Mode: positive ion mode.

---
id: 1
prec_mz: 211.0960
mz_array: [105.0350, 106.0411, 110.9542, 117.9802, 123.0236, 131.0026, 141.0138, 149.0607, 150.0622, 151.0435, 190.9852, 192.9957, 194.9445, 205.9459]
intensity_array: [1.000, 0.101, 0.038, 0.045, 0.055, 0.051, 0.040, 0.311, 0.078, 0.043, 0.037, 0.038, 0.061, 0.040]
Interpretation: Ion formula C11H15O4+; adduct and structure open. A better scan would help confirm this. Much of the strong signal is not assigned to this ion. It comes off at 222 s.

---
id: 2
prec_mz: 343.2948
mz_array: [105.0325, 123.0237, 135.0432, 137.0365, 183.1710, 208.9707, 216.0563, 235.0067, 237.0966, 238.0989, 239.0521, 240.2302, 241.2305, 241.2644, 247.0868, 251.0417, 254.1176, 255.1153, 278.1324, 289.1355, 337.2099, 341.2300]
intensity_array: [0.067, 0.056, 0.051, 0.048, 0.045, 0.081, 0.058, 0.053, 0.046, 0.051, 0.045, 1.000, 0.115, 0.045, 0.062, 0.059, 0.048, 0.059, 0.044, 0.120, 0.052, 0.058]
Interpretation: Ion formula probably C19H39N2O3+. It comes off at 313 s.

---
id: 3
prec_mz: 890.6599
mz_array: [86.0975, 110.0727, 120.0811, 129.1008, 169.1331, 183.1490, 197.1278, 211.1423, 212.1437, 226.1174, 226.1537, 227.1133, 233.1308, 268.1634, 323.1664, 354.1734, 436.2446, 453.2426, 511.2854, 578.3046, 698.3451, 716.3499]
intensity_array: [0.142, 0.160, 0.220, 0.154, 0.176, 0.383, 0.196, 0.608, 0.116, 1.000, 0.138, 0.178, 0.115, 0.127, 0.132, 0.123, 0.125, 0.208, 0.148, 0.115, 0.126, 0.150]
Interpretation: Small ions: 120.0811 C8H10N+. Possible markers: 120.0811 (phenylalanine immonium). It comes off at 302 s.

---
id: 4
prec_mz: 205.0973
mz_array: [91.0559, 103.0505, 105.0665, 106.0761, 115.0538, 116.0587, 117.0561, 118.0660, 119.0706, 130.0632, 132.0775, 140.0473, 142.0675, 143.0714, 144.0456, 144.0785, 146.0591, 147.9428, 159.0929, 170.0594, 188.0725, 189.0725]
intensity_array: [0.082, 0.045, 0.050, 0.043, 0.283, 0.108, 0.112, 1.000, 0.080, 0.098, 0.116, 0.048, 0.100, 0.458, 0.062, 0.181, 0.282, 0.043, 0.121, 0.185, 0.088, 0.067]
ion: [null, "C3H7N2O2+", "C3H9N2O2+", null, "C9H7+", null, null, "C8H8N+", null, null, null, null, null, null, null, null, "C9H8NO+", null, null, "C11H8NO+", null, null]
Interpretation: Ion C11H13N2O2+, likely [M+H]+ of C11H12N2O2; structure open. A better scan would help confirm this. It comes off at 54 s.
Ranked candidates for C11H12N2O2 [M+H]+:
  Tryptophan, NC(Cc1c[nH]c2ccccc12)C(=O)O, p=0.30
  something else, p=0.70

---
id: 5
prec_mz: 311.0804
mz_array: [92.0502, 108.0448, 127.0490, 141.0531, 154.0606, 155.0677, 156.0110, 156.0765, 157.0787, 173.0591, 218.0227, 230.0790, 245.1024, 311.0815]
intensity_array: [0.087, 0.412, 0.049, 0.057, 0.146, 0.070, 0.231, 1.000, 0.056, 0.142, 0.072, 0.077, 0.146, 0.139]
ion: ["C6H6N+ (piece *c1ccc(N)cc1)", "C6H6NO+", null, null, "C6H8N3O2+ (piece *Nc1cc(OC)nc(OC)n1)", null, "C6H6NO2S+ (piece *S(=O)(=O)c1ccc(N)cc1)", "C6H10N3O2+ (piece *Nc1cc(OC)nc(OC)n1)", null, null, "C6H8N3O4S+ (piece *S(=O)(=O)Nc1cc(OC)nc(OC)n1)", null, "C12H13N4O2+", "C12H15N4O4S+ precursor"]
Interpretation: [M+H]+ of C12H14N4O4S, probably Sulfadimethoxine, COc1cc(NS(=O)(=O)c2ccc(N)cc2)nc(OC)n1. Class: Benzene and substituted derivatives. It comes off at 233 s.
Ranked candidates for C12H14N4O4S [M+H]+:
  Sulfadimethoxine, COc1cc(NS(=O)(=O)c2ccc(N)cc2)nc(OC)n1, p=0.78
  sulphamoprine, COc1cc(OC)nc(NS(=O)(=O)c2ccc(N)cc2)n1, p=0.09
  Sulfadoxine, COc1ncnc(NS(=O)(=O)c2ccc(N)cc2)c1OC, p=0.05
  something else, p=0.08

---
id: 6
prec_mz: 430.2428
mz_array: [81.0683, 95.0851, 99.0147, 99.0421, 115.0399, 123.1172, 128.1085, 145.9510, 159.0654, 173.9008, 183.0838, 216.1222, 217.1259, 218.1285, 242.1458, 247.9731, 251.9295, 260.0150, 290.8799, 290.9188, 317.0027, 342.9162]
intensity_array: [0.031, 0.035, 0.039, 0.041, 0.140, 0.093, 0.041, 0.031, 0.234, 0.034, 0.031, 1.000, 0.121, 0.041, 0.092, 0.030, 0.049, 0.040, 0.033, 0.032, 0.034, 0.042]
ion: [null, null, null, null, "C5H7O3+", "C9H15+", null, null, "C7H11O4+", null, null, "C10H18NO4+", null, null, null, null, null, null, null, null, null, null]
Interpretation: Ion formula probably C21H36NO8+. A better scan would help confirm this. It comes off at 205 s.

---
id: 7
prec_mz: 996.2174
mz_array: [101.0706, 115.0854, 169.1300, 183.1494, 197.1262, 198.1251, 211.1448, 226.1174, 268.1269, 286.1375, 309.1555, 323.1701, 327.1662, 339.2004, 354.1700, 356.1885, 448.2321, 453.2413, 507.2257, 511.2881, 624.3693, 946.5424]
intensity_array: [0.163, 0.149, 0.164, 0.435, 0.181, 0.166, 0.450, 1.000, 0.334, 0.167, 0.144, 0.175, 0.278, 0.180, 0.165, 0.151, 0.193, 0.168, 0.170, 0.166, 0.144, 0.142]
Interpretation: Small ions: 101.0706 C4H9N2O+. It comes off at 313 s.

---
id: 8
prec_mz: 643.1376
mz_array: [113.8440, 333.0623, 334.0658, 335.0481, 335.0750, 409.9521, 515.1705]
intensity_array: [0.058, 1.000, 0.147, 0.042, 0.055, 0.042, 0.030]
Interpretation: Ion formula probably C24H28N8NaO8S2+. It comes off at 232 s.

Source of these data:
Source: Homo sapiens
Mass spectrometer: maXis
Sample: clinical group: healthy; material: breast milk; method: positive ESI, C18 RP-UPLC, maXis Impact, 5 uL injection; extract: methanol-water (4:1)
MassIVE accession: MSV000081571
